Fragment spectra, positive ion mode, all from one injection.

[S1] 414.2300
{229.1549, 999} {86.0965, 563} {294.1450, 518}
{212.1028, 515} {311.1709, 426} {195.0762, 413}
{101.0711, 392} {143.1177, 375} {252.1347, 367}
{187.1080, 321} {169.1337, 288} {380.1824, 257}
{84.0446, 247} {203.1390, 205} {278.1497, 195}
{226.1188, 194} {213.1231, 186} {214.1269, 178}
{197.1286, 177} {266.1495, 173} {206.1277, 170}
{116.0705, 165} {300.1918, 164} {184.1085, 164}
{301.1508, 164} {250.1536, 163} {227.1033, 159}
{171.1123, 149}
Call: Small ions: 116.0705 C5H10NO2+, 101.0711 C4H9N2O+, 86.0965 C5H12N+, 84.0446 C4H6NO+. Observed at 1.5 min.

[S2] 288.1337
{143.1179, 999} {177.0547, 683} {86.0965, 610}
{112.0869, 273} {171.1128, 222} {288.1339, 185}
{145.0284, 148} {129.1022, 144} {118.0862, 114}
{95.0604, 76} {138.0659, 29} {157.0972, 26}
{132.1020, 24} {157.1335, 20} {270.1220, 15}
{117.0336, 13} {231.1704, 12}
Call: Best ion formula, uncertain: C15H18N3O3+. Confidence 0.51. Observed at 1.8 min.
Peaks:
86.0965 = C5H12N+
95.0604 = C5H7N2+
112.0869 = C5H10N3+
118.0862 = C5H12NO2+
129.1022 = C6H13N2O+
145.0284 = C9H5O2+
177.0547 = C10H9O3+
288.1339 = C15H18N3O3+ (precursor)

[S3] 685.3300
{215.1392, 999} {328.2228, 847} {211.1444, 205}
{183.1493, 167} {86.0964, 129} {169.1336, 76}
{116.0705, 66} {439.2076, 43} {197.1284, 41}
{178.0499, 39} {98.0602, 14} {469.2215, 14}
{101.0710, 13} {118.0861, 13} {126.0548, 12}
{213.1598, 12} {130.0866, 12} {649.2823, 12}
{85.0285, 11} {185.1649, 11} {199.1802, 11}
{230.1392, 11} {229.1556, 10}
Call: Small ions: 116.0705 C5H10NO2+, 86.0964 C5H12N+. Observed at 2.0 min.

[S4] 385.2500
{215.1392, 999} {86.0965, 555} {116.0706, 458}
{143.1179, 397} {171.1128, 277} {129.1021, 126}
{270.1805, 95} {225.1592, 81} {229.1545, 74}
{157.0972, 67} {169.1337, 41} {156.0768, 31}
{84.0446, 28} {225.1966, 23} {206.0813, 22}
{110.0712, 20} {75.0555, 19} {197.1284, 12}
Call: Candidate ion formulas, none certain: C23H33N2O3+ (score 0.22, explains 90%). Small ions: 116.0706 C5H10NO2+, 86.0965 C5H12N+. Observed at 2.2 min.

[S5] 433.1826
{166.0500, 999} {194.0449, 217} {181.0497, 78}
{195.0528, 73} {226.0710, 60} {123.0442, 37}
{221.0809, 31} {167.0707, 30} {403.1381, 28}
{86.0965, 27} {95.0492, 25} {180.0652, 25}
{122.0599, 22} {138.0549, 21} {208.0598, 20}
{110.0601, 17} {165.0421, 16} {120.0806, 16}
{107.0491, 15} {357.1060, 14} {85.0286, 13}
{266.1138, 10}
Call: Unassigned. Observed at 2.4 min.

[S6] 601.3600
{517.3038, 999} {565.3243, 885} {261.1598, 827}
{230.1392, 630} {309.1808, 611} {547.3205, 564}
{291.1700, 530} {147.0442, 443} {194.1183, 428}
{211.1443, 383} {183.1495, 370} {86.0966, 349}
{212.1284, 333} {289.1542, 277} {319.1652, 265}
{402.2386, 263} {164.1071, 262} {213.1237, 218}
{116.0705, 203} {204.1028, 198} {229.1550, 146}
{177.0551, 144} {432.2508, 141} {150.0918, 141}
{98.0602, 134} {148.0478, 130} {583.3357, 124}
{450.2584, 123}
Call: Small ions: 150.0918 C9H12NO+, 116.0705 C5H10NO2+, 98.0602 C5H8NO+, 86.0966 C5H12N+. Observed at 2.5 min.

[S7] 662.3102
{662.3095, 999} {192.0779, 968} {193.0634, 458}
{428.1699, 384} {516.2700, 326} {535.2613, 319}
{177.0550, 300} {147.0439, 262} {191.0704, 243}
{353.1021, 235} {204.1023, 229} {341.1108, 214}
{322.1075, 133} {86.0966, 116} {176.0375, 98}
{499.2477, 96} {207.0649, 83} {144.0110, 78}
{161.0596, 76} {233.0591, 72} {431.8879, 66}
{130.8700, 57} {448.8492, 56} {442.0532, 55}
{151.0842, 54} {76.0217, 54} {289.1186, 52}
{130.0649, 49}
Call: Small ions: 130.0649 C9H8N+, 86.0966 C5H12N+. Observed at 2.9 min.

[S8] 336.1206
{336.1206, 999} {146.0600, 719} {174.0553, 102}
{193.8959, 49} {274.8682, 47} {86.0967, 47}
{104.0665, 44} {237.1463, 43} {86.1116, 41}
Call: [M+Na]+ of C18H19NO4, probably feruloyltyramine, COc1cc(C=CC(=O)NCCc2ccc(O)cc2)ccc1O. This ion alone may not settle the call. Confidence 0.86. Observed at 3.2 min.
Peaks:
86.0967 = C5H12N+
146.0600 = C9H8NO+
174.0553 = C10H8NO2+
336.1206 = C18H19NNaO4+ (precursor)

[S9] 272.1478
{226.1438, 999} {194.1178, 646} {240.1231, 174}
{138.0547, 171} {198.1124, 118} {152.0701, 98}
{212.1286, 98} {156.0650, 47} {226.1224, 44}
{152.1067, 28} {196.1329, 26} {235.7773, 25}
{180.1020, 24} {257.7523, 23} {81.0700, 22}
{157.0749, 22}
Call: Candidate ion formulas, none certain: C13H22NO5+ (score 0.72, explains 87%). If right, neutral C13H21NO5, [M+H]+. Under C13H22NO5+: assigned ions: 240.1231 C12H18NO4+, 226.1438 C12H20NO3+, 212.1286 C11H18NO3+, 198.1124 C10H16NO3+, 194.1178 C11H16NO2+, 156.0650 C7H10NO3+, 152.0701 C8H10NO2+, 138.0547 C7H8NO2+. Observed at 3.4 min.

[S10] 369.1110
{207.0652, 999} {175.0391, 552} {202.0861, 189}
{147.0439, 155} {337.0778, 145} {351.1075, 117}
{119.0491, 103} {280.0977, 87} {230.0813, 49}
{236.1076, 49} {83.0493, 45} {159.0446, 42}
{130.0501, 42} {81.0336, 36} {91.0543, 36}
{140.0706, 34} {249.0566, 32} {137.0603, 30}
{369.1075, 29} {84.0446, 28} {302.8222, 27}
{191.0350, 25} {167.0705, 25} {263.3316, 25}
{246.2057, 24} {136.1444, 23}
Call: Candidate ion formulas, none certain: C16H21N2O6S+ (score 0.35, explains 83%); C19H18ClN4O2+ (score 0.18, explains 82%). Observed at 3.4 min.

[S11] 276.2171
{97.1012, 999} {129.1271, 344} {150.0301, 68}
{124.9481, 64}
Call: Best ion formula, uncertain: C14H30NO4+. Confidence 0.83. Observed at 3.5 min.
Peaks:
97.1012 = C7H13+
129.1271 = C8H17O+

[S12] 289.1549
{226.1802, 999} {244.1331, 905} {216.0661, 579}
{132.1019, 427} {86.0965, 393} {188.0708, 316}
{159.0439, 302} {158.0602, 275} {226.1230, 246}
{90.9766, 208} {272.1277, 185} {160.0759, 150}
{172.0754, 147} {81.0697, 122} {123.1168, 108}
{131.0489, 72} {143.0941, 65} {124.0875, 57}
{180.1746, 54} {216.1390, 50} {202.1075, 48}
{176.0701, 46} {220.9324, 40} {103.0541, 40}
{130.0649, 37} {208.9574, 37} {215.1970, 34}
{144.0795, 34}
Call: Likely formula C16H20N2O3 ([M+H]+, ion C16H21N2O3+). Confidence 0.73. Observed at 3.7 min.
Peaks:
81.0697 = C6H9+
86.0965 = C5H12N+
103.0541 = C8H7+
123.1168 = C9H15+
131.0489 = C9H7O+
132.1019 = C6H14NO2+
158.0602 = C10H8NO+
159.0439 = C10H7O2+
160.0759 = C10H10NO+
172.0754 = C11H10NO+
176.0701 = C10H10NO2+
188.0708 = C11H10NO2+
216.0661 = C12H10NO3+ (loss of C4H11N)
216.1390 = C14H18NO+ (loss of C2H3NO2)
226.1230 = C15H16NO+ (loss of CH5NO2)
244.1331 = C15H18NO2+ (loss of CH3NO)
272.1277 = C16H18NO3+ (loss of NH3)

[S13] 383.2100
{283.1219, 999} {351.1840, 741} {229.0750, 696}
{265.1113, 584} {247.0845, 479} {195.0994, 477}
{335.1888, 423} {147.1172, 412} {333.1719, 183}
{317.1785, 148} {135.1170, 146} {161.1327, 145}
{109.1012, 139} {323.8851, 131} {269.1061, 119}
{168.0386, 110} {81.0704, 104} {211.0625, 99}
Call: Losses from the precursor: CH4O to 351.1840. Small ions: 161.1327 C12H17+, 147.1172 C11H15+, 135.1170 C10H15+, 109.1012 C8H13+, 81.0704 C6H9+. Observed at 4.3 min.

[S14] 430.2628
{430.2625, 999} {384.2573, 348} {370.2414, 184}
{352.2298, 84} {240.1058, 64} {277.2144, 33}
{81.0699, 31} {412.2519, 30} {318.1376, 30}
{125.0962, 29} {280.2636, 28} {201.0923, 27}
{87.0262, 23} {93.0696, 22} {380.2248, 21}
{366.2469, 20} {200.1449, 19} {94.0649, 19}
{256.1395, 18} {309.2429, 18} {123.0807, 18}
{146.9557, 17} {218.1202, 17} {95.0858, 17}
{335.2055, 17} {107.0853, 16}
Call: Likely formula C22H39NO5S ([M+H]+, ion C22H40NO5S+). Confidence 0.73. Observed at 4.6 min.
Peaks:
81.0699 = C6H9+
87.0262 = C4H7S+
93.0696 = C7H9+
94.0649 = C6H8N+
95.0858 = C7H11+
107.0853 = C8H11+
123.0807 = C8H11O+
125.0962 = C8H13O+
218.1202 = C10H20NO2S+
240.1058 = C12H18NO2S+
280.2636 = C18H34NO+
309.2429 = C19H33O3+
318.1376 = C14H24NO5S+
335.2055 = C20H31O2S+ (loss of C2H9NO3)
352.2298 = C20H34NO2S+ (loss of C2H6O3)
366.2469 = C21H36NO2S+ (loss of CH2O2 + H2O)
370.2414 = C20H36NO3S+ (loss of C2H4O2)
380.2248 = C21H34NO3S+ (loss of CH6O2)
384.2573 = C21H38NO3S+ (loss of CH2O2)
412.2519 = C22H38NO4S+ (loss of H2O)
430.2625 = C22H40NO5S+ (precursor)

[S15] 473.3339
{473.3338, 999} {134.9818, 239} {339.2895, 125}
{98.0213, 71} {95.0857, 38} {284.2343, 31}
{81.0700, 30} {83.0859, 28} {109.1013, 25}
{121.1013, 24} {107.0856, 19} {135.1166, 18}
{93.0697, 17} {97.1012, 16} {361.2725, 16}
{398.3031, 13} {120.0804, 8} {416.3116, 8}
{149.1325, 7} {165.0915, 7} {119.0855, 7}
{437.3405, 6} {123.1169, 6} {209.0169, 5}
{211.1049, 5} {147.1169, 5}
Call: Likely formula C26H46N2O4 ([M+Na]+, ion C26H46N2NaO4+). This ion alone may not settle the call. Confidence 0.84. Observed at 5.5 min.
Peaks:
81.0700 = C6H9+
83.0859 = C6H11+
93.0697 = C7H9+
95.0857 = C7H11+
97.1012 = C7H13+
98.0213 = C2H5NNaO2+
107.0856 = C8H11+
109.1013 = C8H13+
121.1013 = C9H13+
135.1166 = C10H15+
284.2343 = C18H31NNa+
339.2895 = C21H39O3+
398.3031 = C24H41NNaO2+ (loss of C2H5NO2)
473.3338 = C26H46N2NaO4+ (precursor)

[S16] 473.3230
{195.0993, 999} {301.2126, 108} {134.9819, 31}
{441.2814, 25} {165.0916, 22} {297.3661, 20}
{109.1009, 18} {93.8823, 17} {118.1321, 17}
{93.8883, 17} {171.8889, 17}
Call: Best ion formula, uncertain: C27H46NaO5+. Confidence 0.68. Observed at 5.7 min.
Peaks:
195.0993 = C9H16NaO3+
301.2126 = C18H30NaO2+

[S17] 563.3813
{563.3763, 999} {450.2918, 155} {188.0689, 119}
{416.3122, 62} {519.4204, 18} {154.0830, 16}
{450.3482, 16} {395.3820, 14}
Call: Candidate ion formulas, none certain: C28H56N2O7P+ (score 0.30, explains 83%). Observed at 5.7 min.

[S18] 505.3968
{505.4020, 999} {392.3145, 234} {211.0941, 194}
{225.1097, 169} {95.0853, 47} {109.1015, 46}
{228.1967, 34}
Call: Small ions: 109.1015 C8H13+, 95.0853 C7H11+. Observed at 5.8 min.

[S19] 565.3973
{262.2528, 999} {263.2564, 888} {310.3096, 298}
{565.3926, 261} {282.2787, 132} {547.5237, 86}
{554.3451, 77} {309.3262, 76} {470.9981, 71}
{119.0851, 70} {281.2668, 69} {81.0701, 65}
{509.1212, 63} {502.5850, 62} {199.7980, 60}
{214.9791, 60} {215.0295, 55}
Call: Small ions: 119.0851 C9H11+, 81.0701 C6H9+. Observed at 5.8 min.

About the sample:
Organism or sample type: Zea mays
Instrument: Q-Exactive
Preparation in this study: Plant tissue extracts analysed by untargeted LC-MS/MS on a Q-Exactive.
Sample: time: time point T3; treatment: uninoculated control; material: seed
Title: Corn Time Laps II
